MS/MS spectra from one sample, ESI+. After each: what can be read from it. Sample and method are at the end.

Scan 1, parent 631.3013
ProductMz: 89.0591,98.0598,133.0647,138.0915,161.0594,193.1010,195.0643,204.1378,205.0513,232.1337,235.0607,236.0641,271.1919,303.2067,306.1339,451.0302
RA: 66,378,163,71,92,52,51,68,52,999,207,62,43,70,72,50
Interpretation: Low-mass fragments fit 138.0915 C8H12NO+, 98.0598 C5H8NO+, 89.0591 C4H9O2+. Formula candidates: C36H43N2O8+ 0.12. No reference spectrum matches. tR 629 s.

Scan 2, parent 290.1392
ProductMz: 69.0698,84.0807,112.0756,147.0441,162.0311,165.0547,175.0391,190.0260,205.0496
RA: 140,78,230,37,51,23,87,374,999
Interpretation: [M+H]+ of C16H19NO4; a weak lead is COc1cc2c(cc1C=CC(=O)N1CCCCC1)OCO2 or something close to it. tR 632 s.
Possible structures for C16H19NO4 [M+H]+ (probability): COc1cc2c(cc1C=CC(=O)N1CCCCC1)OCO2 (40%); COc1cc(C=CC(=O)N2CCCCC2)cc2c1OCO2 (4%); not listed (56%)
Assigned peaks: m/z 69.0698 C5H9+; m/z 84.0807 C5H10N+; m/z 112.0756 C6H10NO+; m/z 175.0391 C10H7O3+; m/z 190.0260 C10H6O4+•; m/z 205.0496 C11H9O4+ (loss of C5H11N)

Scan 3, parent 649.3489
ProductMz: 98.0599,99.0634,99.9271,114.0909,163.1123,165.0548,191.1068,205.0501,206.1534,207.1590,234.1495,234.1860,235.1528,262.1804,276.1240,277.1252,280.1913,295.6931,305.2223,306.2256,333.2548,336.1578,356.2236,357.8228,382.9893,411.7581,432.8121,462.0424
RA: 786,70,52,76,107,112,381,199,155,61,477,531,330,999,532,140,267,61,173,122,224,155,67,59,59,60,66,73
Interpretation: Low-mass fragments fit 114.0909 C6H12NO+, 98.0599 C5H8NO+. No confident formula. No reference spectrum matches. tR 630 s.

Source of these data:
Species: Piper
Mass spectrometer: Orbitrap ID-X
Preparation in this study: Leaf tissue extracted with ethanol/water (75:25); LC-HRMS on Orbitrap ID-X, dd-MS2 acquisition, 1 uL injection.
Material: leaf
Extract: ethanol/water 75:25
Method: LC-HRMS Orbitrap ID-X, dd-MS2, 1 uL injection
Title: Piper Plants LC-HRMS Screening
